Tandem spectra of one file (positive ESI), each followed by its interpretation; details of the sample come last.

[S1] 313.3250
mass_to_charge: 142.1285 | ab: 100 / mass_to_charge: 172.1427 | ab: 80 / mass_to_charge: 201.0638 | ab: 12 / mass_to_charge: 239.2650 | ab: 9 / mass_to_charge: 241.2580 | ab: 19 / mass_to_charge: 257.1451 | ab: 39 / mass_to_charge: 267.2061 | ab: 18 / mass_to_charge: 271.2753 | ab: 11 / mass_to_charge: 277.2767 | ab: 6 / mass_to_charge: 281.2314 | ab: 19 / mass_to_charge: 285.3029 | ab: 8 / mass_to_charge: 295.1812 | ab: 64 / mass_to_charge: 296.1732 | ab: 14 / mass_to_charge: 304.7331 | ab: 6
Composition C19H41N2O+; not identified further. This scan alone may not settle the call. Much of the strong signal is not assigned to this ion. Retention 20.7 min.

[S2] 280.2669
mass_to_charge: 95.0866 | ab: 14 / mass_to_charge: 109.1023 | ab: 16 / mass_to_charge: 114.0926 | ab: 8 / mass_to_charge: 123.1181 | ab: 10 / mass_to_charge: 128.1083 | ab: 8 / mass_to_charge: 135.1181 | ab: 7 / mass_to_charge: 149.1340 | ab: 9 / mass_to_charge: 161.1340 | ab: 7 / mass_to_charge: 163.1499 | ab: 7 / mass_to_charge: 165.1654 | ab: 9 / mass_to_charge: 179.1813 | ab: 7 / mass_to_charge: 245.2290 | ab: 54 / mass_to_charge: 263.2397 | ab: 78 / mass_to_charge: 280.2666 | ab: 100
A weak lead: FA 18:2 amide, C18H33NO, [M+H]+. (p = 0.56). Retention 20.9 min.
Peak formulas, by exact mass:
280.2666 C18H34NO+ (precursor)
263.2397 C18H31O+
245.2290 C18H29+
179.1813 C13H23+
165.1654 C12H21+
163.1499 C12H19+
149.1340 C11H17+
135.1181 C10H15+
128.1083 C7H14NO+
123.1181 C9H15+
114.0926 C6H12NO+
109.1023 C8H13+
95.0866 C7H11+

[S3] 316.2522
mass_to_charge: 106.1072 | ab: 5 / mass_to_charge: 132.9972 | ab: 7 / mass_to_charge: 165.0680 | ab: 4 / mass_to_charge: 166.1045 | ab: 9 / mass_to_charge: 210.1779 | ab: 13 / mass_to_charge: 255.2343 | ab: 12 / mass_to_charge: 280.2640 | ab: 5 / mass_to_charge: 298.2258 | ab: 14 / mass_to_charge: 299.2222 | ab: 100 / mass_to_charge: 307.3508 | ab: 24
Tentative formulas, best first: C17H34NO4+ (33% of fragment height). If C17H34NO4+: assigned ions: 299.2222 C17H31O4+, 255.2343 C16H31O2+. Retention 21.1 min.

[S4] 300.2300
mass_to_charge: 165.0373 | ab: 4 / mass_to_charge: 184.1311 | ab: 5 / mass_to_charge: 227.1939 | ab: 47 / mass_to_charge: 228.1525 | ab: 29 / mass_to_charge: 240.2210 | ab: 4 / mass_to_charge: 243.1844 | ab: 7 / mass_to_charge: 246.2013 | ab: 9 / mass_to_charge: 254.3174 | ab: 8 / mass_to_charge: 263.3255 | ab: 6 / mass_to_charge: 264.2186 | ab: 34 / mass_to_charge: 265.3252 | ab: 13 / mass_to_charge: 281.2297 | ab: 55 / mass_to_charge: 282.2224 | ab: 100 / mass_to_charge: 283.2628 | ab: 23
Best ion formula, uncertain: C18H31NNaO+. This ion alone may not settle the call. Much of the strong signal is not assigned to this ion. Retention 21.3 min.

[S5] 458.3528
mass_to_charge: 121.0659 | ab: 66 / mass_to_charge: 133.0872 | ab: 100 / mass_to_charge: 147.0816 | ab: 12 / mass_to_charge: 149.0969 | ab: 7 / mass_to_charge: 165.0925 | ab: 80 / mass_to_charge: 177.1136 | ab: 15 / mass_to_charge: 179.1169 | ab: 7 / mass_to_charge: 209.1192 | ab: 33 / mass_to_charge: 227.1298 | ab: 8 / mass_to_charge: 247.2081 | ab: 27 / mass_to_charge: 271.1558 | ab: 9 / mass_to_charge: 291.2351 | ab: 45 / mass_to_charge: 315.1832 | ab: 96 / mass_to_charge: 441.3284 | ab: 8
Tentatively CCCCCCC(C)(C)c1ccc(OCCOCCOCCOCCOCCO)cc1 or a related isomer (C25H44O6, [M+NH4]+). Class: Benzene and substituted derivatives. (p = 0.52). Retention 21.4 min.
Candidates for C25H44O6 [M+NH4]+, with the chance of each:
CCCCCCC(C)(C)c1ccc(OCCOCCOCCOCCOCCO)cc1 0.39
CCCCCCCCCc1ccc(OCCOCCOCCOCCOCCO)cc1 0.11
CCCCCC(C)(CC)c1ccc(OCCOCCOCCOCCOCCO)cc1 0.04
CCC(C)CCC(CC)c1ccc(OCCOCCOCCOCCOCCO)cc1 0.04
something else 0.42
Peak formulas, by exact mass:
441.3284 C25H45O6+
315.1832 C16H27O6+
271.1558 C14H23O5+
247.2081 C17H27O+
227.1298 C12H19O4+
209.1192 C12H17O3+
165.0925 C10H13O2+
149.0969 C10H13O+
147.0816 C10H11O+
121.0659 C8H9O+

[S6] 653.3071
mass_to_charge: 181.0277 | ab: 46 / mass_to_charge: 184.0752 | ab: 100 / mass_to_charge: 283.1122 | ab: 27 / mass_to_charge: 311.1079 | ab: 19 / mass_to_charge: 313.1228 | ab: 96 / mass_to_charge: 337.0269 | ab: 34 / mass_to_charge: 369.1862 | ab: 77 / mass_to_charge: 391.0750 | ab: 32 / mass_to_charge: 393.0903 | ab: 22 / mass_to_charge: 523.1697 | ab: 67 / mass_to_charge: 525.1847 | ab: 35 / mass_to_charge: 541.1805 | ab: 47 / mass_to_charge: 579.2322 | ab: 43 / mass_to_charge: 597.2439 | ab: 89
Precursor loses C4H8 to 597.2439. Tentative formulas, best first: C30H45N4O12+ (100% of fragment height). Retention 21.4 min.

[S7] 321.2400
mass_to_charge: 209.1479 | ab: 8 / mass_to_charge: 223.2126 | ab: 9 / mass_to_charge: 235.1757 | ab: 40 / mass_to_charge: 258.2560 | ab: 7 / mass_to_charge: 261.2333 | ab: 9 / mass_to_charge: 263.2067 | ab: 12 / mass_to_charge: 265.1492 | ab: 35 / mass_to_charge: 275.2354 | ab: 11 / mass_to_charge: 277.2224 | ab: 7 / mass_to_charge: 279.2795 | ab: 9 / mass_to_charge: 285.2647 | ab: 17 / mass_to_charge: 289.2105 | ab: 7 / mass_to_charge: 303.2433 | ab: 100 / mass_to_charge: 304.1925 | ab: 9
Precursor loses HCl to 285.2647, CH2O2 to 275.2354. Retention 21.5 min.

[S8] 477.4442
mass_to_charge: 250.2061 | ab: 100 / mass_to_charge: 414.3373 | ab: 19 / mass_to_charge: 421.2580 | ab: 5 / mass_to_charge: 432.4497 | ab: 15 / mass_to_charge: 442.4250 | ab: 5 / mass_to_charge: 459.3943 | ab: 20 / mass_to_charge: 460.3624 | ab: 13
Best ion formula, uncertain: C28H58N2NaO2+. This ion alone may not settle the call. Retention 21.5 min.

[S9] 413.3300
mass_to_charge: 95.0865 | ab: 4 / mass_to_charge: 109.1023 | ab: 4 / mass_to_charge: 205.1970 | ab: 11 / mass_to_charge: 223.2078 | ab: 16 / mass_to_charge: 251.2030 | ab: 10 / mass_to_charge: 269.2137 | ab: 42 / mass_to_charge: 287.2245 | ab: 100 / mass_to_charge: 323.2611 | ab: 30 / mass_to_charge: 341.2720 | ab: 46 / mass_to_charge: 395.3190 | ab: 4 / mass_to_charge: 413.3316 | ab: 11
Best ion formula, uncertain: C24H45O5+. (p = 0.81). Retention 21.7 min.
Peak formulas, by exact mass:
413.3316 C24H45O5+ (precursor)
395.3190 C24H43O4+
341.2720 C20H37O4+
323.2611 C20H35O3+
287.2245 C16H31O4+
269.2137 C16H29O3+
251.2030 C16H27O2+
223.2078 C15H27O+
205.1970 C15H25+
109.1023 C8H13+
95.0865 C7H11+

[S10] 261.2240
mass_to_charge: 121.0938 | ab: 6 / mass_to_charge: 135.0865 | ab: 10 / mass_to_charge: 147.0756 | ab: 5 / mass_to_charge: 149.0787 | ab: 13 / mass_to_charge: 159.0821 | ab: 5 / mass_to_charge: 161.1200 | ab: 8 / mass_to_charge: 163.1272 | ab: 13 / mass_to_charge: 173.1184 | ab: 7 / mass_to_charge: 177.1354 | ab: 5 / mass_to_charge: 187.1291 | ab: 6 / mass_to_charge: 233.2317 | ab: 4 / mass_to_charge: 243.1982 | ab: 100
Composition C18H29O+; not identified further. This scan alone may not settle the call. Much of the strong signal is not assigned to this ion. Retention 21.8 min.

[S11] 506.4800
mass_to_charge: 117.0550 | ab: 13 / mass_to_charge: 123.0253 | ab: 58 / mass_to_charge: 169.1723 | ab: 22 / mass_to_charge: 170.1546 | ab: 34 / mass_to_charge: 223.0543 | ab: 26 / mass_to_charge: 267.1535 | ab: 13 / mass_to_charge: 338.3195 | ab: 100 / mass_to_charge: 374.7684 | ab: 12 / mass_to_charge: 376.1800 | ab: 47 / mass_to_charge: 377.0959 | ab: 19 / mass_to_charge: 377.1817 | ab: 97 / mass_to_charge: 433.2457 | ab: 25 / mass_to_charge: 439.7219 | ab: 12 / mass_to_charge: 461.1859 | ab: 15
Small ions: 169.1723 C10H21N2+, 117.0550 C5H9O3+. Retention 21.9 min.

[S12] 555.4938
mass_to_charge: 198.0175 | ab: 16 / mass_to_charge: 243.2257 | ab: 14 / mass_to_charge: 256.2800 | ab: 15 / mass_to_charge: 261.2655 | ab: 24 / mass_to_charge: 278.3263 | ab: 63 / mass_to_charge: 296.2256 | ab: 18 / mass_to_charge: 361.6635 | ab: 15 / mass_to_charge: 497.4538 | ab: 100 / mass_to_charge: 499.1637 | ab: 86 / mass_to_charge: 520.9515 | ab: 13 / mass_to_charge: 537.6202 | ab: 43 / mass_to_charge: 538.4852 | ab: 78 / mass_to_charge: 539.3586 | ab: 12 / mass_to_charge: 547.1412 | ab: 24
Best ion formula, uncertain: C36H63N2O2+. This ion alone may not settle the call. Much of the strong signal is not assigned to this ion. Retention 21.9 min.

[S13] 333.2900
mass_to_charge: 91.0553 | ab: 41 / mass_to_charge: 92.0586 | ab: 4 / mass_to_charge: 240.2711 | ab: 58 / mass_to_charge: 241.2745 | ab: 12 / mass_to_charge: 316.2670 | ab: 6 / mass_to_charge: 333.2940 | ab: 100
Best ion formula, uncertain: C21H37N2O+. This scan alone may not settle the call. (p = 0.62). Retention 22.0 min.
Peak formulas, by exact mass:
333.2940 C21H37N2O+ (precursor)
316.2670 C21H34NO+
240.2711 C16H34N+
91.0553 C7H7+

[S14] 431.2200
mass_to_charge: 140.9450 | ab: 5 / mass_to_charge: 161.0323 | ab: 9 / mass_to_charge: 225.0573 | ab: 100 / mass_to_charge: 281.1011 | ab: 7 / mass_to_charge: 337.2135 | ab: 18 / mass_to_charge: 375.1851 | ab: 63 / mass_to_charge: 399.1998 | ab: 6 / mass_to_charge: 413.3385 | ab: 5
Tentative formulas, best first: C23H31N2O6+ (65% of fragment height). Retention 22.0 min.

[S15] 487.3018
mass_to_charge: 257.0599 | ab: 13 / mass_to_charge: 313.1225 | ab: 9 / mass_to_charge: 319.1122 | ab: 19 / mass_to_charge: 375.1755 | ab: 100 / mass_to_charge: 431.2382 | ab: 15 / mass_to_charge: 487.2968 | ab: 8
Ion C29H44O4P+, likely [M+H]+ of C29H43O4P; structure open. Class: Organic phosphoric acids and derivatives. (p = 0.90). Retention 22.0 min.
Candidates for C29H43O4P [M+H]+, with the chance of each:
CC(C)(C)c1cc2c(c(C(C)(C)C)c1)OP(=O)(O)Oc1c(cc(C(C)(C)C)cc1C(C)(C)C)C2 0.53
CC(C)(C)c1ccc2c(C(C)(C)C)c1Cc1c(C(C)(C)C)ccc(c1C(C)(C)C)OP(=O)(O)O2 0.04
COP1(=O)Oc2c(cc(C(C)(C)C)cc2C(C)(C)C)-c2cc(C(C)(C)C)cc(C(C)(C)C)c2O1 0.04
CC(C)(C)c1cc2c(c(C(C)(C)C)c1)Cc1c(cc(C(C)(C)C)cc1C(C)(C)C)OP(=O)(O)O2 0.04
something else 0.35
Peak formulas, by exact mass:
487.2968 C29H44O4P+ (precursor)
431.2382 C25H36O4P+
375.1755 C21H28O4P+
319.1122 C17H20O4P+

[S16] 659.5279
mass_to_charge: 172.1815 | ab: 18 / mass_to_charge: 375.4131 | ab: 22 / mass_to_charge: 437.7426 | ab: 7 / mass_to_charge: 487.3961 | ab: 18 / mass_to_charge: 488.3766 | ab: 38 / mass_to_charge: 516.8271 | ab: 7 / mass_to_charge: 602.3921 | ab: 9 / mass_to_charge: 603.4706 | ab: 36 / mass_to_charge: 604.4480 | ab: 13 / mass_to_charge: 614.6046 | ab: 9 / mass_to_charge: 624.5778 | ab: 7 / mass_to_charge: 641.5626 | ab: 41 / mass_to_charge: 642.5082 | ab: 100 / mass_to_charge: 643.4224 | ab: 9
Precursor loses NH3 to 642.5082, C4H8 to 603.4706. Small ions: 172.1815 C9H22N3+. Retention 22.2 min.

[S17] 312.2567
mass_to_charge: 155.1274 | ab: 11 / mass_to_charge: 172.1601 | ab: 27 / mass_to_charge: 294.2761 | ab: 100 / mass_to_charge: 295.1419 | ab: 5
Composition C18H34NO3+; not identified further. This scan alone may not settle the call. Much of the strong signal is not assigned to this ion. Retention 22.4 min.

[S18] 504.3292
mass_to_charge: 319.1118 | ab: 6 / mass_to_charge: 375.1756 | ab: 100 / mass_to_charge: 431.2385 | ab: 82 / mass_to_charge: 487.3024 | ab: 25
Best ion formula, uncertain: C29H47NO4P+. (p = 0.59). Retention 22.5 min.
Candidates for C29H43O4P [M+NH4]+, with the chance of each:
CC(C)(C)c1cc2c(c(C(C)(C)C)c1)OP(=O)(O)Oc1c(cc(C(C)(C)C)cc1C(C)(C)C)C2 0.47
something else 0.53
Peak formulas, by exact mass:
487.3024 C29H44O4P+
431.2385 C25H36O4P+
375.1756 C21H28O4P+
319.1118 C17H20O4P+

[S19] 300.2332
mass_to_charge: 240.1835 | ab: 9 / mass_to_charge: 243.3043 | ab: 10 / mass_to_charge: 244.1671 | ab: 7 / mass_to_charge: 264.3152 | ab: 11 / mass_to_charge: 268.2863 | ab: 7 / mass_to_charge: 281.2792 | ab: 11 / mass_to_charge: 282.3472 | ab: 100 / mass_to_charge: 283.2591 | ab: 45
Best ion formula, uncertain: C18H31NNaO+. This ion alone may not settle the call. Much of the strong signal is not assigned to this ion. Retention 22.7 min.

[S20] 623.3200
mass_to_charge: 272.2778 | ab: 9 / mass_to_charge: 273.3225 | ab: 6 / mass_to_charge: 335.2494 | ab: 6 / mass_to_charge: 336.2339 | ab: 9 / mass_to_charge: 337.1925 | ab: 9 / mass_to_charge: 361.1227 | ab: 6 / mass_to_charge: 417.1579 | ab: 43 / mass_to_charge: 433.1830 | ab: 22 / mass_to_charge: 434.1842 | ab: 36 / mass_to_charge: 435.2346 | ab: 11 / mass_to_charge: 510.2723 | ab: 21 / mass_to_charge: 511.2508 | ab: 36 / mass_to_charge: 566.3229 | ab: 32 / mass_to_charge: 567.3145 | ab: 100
Best ion formula, uncertain: C33H51O7P2+. What was isolated is the M+2 isotope of that ion. Retention 22.8 min.

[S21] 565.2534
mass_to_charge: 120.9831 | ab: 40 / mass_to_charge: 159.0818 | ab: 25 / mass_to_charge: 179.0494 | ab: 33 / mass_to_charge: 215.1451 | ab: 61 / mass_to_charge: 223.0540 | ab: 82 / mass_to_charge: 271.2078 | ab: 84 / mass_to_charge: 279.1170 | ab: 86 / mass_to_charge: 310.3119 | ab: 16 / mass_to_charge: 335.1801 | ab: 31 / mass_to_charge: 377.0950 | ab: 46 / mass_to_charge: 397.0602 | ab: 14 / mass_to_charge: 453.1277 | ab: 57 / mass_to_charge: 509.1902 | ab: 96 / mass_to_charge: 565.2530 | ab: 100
Best ion formula, uncertain: C29H43O7P2+. (p = 0.58). Retention 22.8 min.
Peak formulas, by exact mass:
565.2530 C29H43O7P2+ (precursor)
509.1902 C25H35O7P2+
453.1277 C21H27O7P2+
397.0602 C17H19O7P2+
377.0950 C15H23O7P2+
271.2078 C19H27O+
215.1451 C15H19O+
159.0818 C11H11O+

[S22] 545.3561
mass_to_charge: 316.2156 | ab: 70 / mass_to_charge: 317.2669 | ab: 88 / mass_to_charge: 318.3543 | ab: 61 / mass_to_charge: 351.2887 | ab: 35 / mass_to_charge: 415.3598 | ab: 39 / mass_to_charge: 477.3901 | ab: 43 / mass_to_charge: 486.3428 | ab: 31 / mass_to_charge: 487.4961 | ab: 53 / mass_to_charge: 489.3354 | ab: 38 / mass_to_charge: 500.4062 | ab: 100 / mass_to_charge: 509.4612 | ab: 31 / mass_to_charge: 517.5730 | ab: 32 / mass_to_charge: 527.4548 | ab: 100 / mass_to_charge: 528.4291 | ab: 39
Unknown. Retention 22.9 min.

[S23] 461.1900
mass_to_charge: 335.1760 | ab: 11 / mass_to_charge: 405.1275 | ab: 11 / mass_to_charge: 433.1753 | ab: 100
Precursor loses C4H8 to 405.1275. Tentative formulas, best first: C22H29N4O5S+ (94% of fragment height). Retention 23.0 min.

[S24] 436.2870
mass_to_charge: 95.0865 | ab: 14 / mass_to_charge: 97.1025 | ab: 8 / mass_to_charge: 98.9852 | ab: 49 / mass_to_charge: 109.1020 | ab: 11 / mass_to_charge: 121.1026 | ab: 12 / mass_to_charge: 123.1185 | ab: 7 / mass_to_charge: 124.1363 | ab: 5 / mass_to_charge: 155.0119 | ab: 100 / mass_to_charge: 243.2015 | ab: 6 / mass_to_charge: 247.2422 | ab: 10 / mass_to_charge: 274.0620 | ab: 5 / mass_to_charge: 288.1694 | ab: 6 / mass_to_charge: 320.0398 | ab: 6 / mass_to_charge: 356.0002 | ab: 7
Best ion formula, uncertain: C21H43NO6P+. (p = 0.51). Retention 23.0 min.
Peak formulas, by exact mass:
247.2422 C18H31+
155.0119 C3H8O5P+
123.1185 C9H15+
121.1026 C9H13+
109.1020 C8H13+
98.9852 H4O4P+
97.1025 C7H13+
95.0865 C7H11+

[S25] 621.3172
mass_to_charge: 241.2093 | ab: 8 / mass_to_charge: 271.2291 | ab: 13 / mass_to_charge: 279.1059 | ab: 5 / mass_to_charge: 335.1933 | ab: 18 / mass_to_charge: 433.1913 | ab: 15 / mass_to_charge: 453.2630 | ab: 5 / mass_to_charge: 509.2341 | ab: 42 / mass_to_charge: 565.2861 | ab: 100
Ion C33H51O7P2+, likely [M+H]+ of C33H50O7P2; structure open. Class: Benzene and substituted derivatives. This scan alone may not settle the call. (p = 0.89). Retention 23.1 min.
Candidates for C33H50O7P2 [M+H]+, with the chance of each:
CC(C)(C)c1ccc(OP2OCC3(CO2)COP(=O)(Oc2ccc(C(C)(C)C)cc2C(C)(C)C)OC3)c(C(C)(C)C)c1 0.29
CC(C)(C)c1ccc(OP2(=O)OCC3(CO2)COP(=O)(c2ccc(C(C)(C)C)cc2C(C)(C)C)OC3)c(C(C)(C)C)c1 (in silico) 0.03
something else 0.68
Peak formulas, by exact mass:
565.2861 C30H47O6P2+
453.2630 C28H38O3P+
433.1913 C20H35O6P2+
279.1059 C18H15O3+
271.2291 C16H31O3+

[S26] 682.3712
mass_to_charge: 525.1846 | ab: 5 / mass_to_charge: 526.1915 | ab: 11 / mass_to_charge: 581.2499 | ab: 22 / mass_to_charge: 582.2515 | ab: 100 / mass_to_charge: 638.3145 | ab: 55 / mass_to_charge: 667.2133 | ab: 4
Tentative formulas, best first: C31H56NO15+ (66% of fragment height). Retention 23.1 min.

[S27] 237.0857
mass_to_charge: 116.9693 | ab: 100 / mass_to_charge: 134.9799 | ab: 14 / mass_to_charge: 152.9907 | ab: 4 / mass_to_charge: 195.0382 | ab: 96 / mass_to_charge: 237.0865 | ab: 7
Likely calcium adduct ion: CaC8H21O3S+. (p = 0.93). Retention 23.2 min.

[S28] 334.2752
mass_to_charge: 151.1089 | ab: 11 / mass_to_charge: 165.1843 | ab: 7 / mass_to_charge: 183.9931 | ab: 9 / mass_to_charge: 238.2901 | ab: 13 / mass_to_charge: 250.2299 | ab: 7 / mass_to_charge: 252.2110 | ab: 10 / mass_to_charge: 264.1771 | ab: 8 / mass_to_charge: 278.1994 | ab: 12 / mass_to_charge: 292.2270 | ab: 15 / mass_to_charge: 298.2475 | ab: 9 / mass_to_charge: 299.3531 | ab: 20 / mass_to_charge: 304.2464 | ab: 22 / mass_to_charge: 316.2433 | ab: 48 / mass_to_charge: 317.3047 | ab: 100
Best ion formula, uncertain: C21H36NO2+. This scan alone may not settle the call. Retention 23.3 min.

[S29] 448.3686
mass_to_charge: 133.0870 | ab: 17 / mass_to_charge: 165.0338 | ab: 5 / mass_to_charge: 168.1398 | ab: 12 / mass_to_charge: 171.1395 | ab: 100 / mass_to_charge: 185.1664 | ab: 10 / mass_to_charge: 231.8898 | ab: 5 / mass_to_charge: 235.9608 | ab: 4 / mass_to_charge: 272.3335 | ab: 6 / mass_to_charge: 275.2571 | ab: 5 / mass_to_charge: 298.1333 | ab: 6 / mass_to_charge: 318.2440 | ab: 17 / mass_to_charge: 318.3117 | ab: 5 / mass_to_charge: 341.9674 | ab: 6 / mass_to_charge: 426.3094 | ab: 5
Tentative formulas, best first: C24H50NO6+ (53% of fragment height). Retention 23.4 min.

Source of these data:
Source: Mus musculus
MS platform: LTQ Orbitrap Velos
Preparation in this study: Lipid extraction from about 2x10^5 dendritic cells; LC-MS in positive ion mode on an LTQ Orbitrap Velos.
Run details: time: 0 h; method: lipidomics, positive mode, LTQ Orbitrap Velos; material: dendritic cells; treatment: untreated
Title: Mouse dendritic cell lipidome response to wild-type West Nile virus (WNV-NY)
MassIVE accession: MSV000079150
